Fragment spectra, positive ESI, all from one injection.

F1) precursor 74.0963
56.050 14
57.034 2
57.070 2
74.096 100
Best ion formula, uncertain: C4H12N+. Elutes at 3.7 min.

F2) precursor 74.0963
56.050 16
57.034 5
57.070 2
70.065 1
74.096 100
Best ion formula, uncertain: C4H12N+. Elutes at 3.4 min.

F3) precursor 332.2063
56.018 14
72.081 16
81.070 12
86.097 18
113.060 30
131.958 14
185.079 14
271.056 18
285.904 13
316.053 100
Best ion formula, uncertain: C16H30NO6+. A better scan would help confirm this. Elutes at 3.6 min.

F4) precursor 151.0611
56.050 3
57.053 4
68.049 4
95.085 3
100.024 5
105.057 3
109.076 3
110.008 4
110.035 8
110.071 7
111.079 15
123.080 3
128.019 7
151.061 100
Best ion formula, uncertain: C6H7N4O+. Elutes at 3.5 min.

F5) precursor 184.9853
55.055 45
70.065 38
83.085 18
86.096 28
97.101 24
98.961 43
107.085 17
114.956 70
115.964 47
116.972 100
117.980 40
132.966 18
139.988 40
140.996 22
Reads as inorganic or metal-containing ion. Elutes at 3.4 min.

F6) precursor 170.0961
65.039 1 [C5H5+]
84.044 1
92.049 18 [C6H6N+ (loss of C6H6)]
93.057 25 [C6H7N+•]
96.081 1
110.060 2
114.055 1
123.067 1
124.076 2
128.071 1
134.060 6
152.071 14
153.070 2 [C12H9+ (loss of NH3)]
170.096 100 [C12H12N+ precursor]
Composition C12H12N+; not identified further. A better scan would help confirm this. Elutes at 3.5 min.

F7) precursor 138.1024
56.050 12 [C3H6N+ (loss of C4H6N2)]
70.065 6 [C4H8N+ (loss of C3H4N2)]
80.049 8 [C5H6N+ (loss of C2H6N2)]
82.065 11 [C5H8N+ (loss of C2H4N2)]
94.065 8 [C6H8N+ (loss of CH4N2)]
95.060 11 [C5H7N2+ (loss of C2H5N)]
96.044 8
96.080 6 [C6H10N+ (loss of CH2N2)]
97.076 16 [C5H9N2+ (loss of C2H3N)]
110.060 18
110.071 6 [C5H8N3+ (loss of C2H4)]
121.064 25
121.075 13 [C7H9N2+ (loss of NH3)]
138.102 100 [C7H12N3+ precursor]
Composition C7H12N3+; not identified further. Elutes at 3.6 min.

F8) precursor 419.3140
52.957 3
57.070 43 [C4H9+]
59.074 3
62.982 4
69.070 4
71.086 54 [C5H11+]
85.101 27 [C6H13+]
91.054 3
149.023 100 [C8H5O3+]
155.011 4
297.999 4
411.261 3
C26H43O4+; most likely C26H42O4 as [M+H]+. No structure assigned. Likely class: Benzene and substituted derivatives. Elutes at 3.7 min.
Candidates for C26H42O4 [M+H]+, with the chance of each: Diisononyl phthalate, CC(C)CCCCCCOC(=O)c1ccccc1C(=O)OCCCCCCC(C)C 30%; Bis(3,5,5-trimethylhexyl) phthalate, CC(CCOC(=O)c1ccccc1C(=O)OCCC(C)CC(C)(C)C)CC(C)(C)C 5%; bis(2,4-dimethylheptyl) benzene-1,2-dicarboxylate, CCCC(C)CC(C)COC(=O)c1ccccc1C(=O)OCC(C)CC(C)CCC 3%; something else 62%

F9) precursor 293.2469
55.054 9 [C4H7+]
67.054 89 [C5H7+]
69.070 11 [C5H9+]
79.054 14 [C6H7+]
81.070 100 [C6H9+]
93.070 16 [C7H9+]
95.085 85 [C7H11+]
107.085 10 [C8H11+]
109.101 31 [C8H13+]
121.101 10 [C9H13+]
123.117 16 [C9H15+]
137.132 10 [C10H17+]
261.221 9 [C18H29O+ (loss of CH4O)]
293.246 26 [C19H33O2+ precursor]
A weak lead: FA 18:3 methyl ester, C19H32O2, [M+H]+. Elutes at 3.1 min.

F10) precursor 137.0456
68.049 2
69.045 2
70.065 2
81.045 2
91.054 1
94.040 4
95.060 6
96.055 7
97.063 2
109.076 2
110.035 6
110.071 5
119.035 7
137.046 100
Composition C5H5N4O+; not identified further. Elutes at 3.9 min.

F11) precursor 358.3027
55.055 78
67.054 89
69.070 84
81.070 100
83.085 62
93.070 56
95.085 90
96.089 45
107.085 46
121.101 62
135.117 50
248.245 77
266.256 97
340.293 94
Precursor loses H2O to 340.293. Fragments with one fitting formula: 135.117 C10H15+, 121.101 C9H13+, 107.085 C8H11+, 95.085 C7H11+, 93.070 C7H9+, 83.085 C6H11+, 81.070 C6H9+, 69.070 C5H9+, 67.054 C5H7+, 55.055 C4H7+. Elutes at 3.2 min.

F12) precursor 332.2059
57.070 10 [C4H9+]
67.054 11 [C5H7+]
69.070 10 [C5H9+]
70.065 30 [C4H8N+]
72.081 21 [C4H10N+]
81.070 13 [C6H9+]
86.096 32 [C5H12N+]
91.054 27 [C7H7+]
95.085 22 [C7H11+]
109.101 10 [C8H13+]
173.128 11
201.124 12
271.056 30
316.053 100
Best ion formula, uncertain: C16H30NO6+. A better scan would help confirm this. Elutes at 3.1 min.

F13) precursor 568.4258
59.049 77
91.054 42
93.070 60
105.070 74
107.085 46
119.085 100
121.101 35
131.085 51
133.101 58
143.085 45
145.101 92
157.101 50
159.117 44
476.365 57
Fragments with one fitting formula: 159.117 C12H15+, 157.101 C12H13+, 145.101 C11H13+, 143.085 C11H11+, 133.101 C10H13+, 131.085 C10H11+, 121.101 C9H13+, 119.085 C9H11+, 107.085 C8H11+, 105.070 C8H9+, 93.070 C7H9+, 91.054 C7H7+, 59.049 C3H7O+. Candidate ion formulas, none certain: C38H54N3O+ 0.12. Elutes at 3.5 min.

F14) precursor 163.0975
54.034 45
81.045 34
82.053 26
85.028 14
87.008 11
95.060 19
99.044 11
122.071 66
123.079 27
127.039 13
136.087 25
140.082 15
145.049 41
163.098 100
Precursor loses HCN to 136.087. Fragments with one fitting formula: 136.087 C7H10N3+, 122.071 C6H8N3+, 95.060 C5H7N2+, 81.045 C4H5N2+, 54.034 C3H4N+. Elutes at 3.7 min.

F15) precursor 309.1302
55.055 8 [C4H7+]
67.054 15 [C5H7+]
69.070 6 [C5H9+]
71.086 8 [C5H11+]
79.054 8 [C6H7+]
81.070 13 [C6H9+]
91.054 5 [C7H7+]
93.070 11 [C7H9+]
95.085 8 [C7H11+]
107.085 7 [C8H11+]
109.101 5 [C8H13+]
121.101 5 [C9H13+]
277.216 21
309.130 100 [C14H22NaO6+ precursor]
Best ion formula, uncertain: C14H22NaO6+. Another ion of the same compound would help confirm this. Elutes at 3.1 min.

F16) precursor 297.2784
55.054 65 [C4H7+]
57.070 56 [C4H9+]
67.054 56 [C5H7+]
69.070 100 [C5H9+]
81.070 82 [C6H9+]
83.085 62 [C6H11+]
93.070 57 [C7H9+]
95.085 82 [C7H11+]
97.101 59 [C7H13+]
107.085 44 [C8H11+]
121.101 50 [C9H13+]
135.117 55 [C10H15+]
247.242 72 [C18H31+ (loss of CH6O2)]
265.252 54 [C18H33O+ (loss of CH4O)]
A weak lead: FA 18:1 methyl ester, C19H36O2, [M+H]+. Elutes at 3.2 min.

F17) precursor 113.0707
54.034 16 [C3H4N+ (loss of C2H5NO)]
60.045 6 [C2H6NO+ (loss of C3H3N)]
62.929 5
68.049 4 [C4H6N+ (loss of CH3NO)]
69.033 53 [C4H5O+ (loss of CH4N2)]
70.029 23 [C3H4NO+ (loss of C2H5N)]
70.065 22 [C4H8N+ (loss of HNCO)]
81.045 7 [C4H5N2+ (loss of CH4O)]
83.060 100 [C4H7N2+ (loss of CH2O)]
95.060 9 [C5H7N2+ (loss of H2O)]
96.008 14
96.081 19
103.955 5
113.071 21 [C5H9N2O+ precursor]
C5H9N2O+; most likely C5H8N2O as [M+H]+. No structure assigned. Elutes at 3.8 min.
Candidates for C5H8N2O [M+H]+, with the chance of each: 2H-pyrimidin-1-ylmethanol, OCN1C=CC=NC1 13%; something else 87%

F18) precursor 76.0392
56.050 1
58.029 23 [C2H4NO+ (loss of H2O)]
58.065 16
58.995 3
59.037 1
71.061 1
76.039 100 [C2H6NO2+ precursor]
C2H6NO2+; most likely C2H5NO2 as [M+H]+. No structure assigned. Elutes at 3.0 min.
Candidates for C2H5NO2 [M+H]+, with the chance of each: Glycine, NCC(=O)O 45%; something else 55%

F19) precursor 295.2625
55.055 60 [C4H7+]
67.054 73 [C5H7+]
69.070 86 [C5H9+]
81.070 100 [C6H9+]
83.085 64 [C6H11+]
93.070 46 [C7H9+]
95.085 85 [C7H11+]
97.101 52 [C7H13+]
107.085 32 [C8H11+]
109.101 45 [C8H13+]
121.101 35 [C9H13+]
133.101 32 [C10H13+]
245.226 74 [C18H29+ (loss of CH6O2)]
263.237 77 [C18H31O+ (loss of CH4O)]
A weak lead: FA 18:1;O methyl ester, C19H36O3, [M+H-H2O]+. Elutes at 3.4 min.

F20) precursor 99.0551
54.034 2 [C3H4N+ (loss of CH3NO)]
55.054 2
56.050 32 [C3H6N+ (loss of HNCO)]
57.045 7 [C2H5N2+ (loss of C2H2O)]
58.029 14 [C2H4NO+ (loss of C2H3N)]
58.065 14
69.034 5
70.065 2
71.049 2
71.060 4 [C3H7N2+ (loss of CO)]
72.044 7 [C3H6NO+ (loss of HCN)]
81.045 8 [C4H5N2+ (loss of H2O)]
82.065 39
99.055 100 [C4H7N2O+ precursor]
Composition C4H7N2O+; not identified further. Elutes at 3.8 min.

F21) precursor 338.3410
55.055 27 [C4H7+]
57.070 25 [C4H9+]
67.054 12 [C5H7+]
69.070 34 [C5H9+]
71.086 15 [C5H11+]
81.070 20 [C6H9+]
83.085 28 [C6H11+]
95.085 18 [C7H11+]
97.101 20 [C7H13+]
109.101 10 [C8H13+]
256.263 29 [C16H34NO+ (loss of C6H10)]
303.304 13 [C22H39+ (loss of H2O + NH3)]
321.315 19 [C22H41O+ (loss of NH3)]
338.341 100 [C22H44NO+ precursor]
C22H44NO+; most likely C22H43NO as [M+H]+. No structure assigned. Elutes at 3.5 min.

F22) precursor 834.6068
59.049 9 [C3H7O+]
95.085 6 [C7H11+]
105.070 6 [C8H9+]
107.085 6 [C8H11+]
133.101 7 [C10H13+]
145.101 9 [C11H13+]
159.117 9 [C12H15+]
184.073 6
213.163 10 [C16H21+]
245.153 6 [C16H21O2+]
337.253 6 [C24H33O+]
355.262 100 [C24H35O2+]
373.273 69 [C24H37O3+]
426.321 23 [C24H44NO5+]
[2M+NH4]+ of C24H40O5; best candidate, uncertain: cholic acid, CC(CCC(=O)O)C1CCC2C3C(O)CC4CC(O)CCC4(C)C3CC(O)C12C. Another ion of the same compound would help confirm this. Elutes at 3.3 min.

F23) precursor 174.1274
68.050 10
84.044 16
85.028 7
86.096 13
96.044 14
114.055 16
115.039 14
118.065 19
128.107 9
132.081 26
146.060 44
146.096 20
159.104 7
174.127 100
Composition C12H16N+; not identified further. Elutes at 3.4 min.

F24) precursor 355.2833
67.054 71 [C5H7+]
69.070 32 [C5H9+]
81.070 100 [C6H9+]
93.070 38 [C7H9+]
95.085 87 [C7H11+]
105.070 36 [C8H9+]
107.085 38 [C8H11+]
109.101 45 [C8H13+]
119.085 36 [C9H11+]
121.101 33 [C9H13+]
133.101 34 [C10H13+]
245.226 42 [C18H29+]
263.237 54 [C18H31O+ (loss of C3H8O3)]
337.277 32
C21H39O4+; most likely C21H38O4 as [M+H]+. No structure assigned. Elutes at 3.1 min.

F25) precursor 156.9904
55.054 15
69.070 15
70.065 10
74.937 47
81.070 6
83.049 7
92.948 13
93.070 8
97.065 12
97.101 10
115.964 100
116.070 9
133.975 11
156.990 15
Reads as inorganic or metal-containing ion. Elutes at 3.1 min.

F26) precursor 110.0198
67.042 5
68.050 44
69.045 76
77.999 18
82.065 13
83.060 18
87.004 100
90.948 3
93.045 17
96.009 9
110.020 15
No confident match or formula. Elutes at 3.8 min.

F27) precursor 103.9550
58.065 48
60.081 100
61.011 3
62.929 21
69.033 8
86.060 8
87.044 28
Unassigned. Elutes at 3.8 min.

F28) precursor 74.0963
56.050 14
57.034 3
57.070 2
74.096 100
Best ion formula, uncertain: C4H12N+. Elutes at 3.5 min.

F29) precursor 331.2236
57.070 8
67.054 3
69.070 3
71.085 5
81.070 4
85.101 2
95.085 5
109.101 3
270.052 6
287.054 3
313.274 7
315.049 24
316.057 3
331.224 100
Best ion formula, uncertain: C19H32NaO3+. Elutes at 3.2 min.

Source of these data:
Source: Mus musculus
Mass spectrometer: Q Exactive
Method: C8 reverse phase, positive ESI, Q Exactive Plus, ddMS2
Material: stomach tissue
Study: Mice GIMap Stomach Positive
